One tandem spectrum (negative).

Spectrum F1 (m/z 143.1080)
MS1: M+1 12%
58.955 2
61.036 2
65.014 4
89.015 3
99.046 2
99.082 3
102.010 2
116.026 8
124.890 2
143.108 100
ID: Ion C8H15O2-, likely [M-H]- of C8H16O2; structure open. Observed at 1.4 min. Energy setting: 77.

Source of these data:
Source: Escherichia coli
Acquired on: Thermo Orbitrap Exploris 240
Sample: strain: clinical isolate; time: 0 h; dose: 4x MIC; material: bacterial cell pellet
Study: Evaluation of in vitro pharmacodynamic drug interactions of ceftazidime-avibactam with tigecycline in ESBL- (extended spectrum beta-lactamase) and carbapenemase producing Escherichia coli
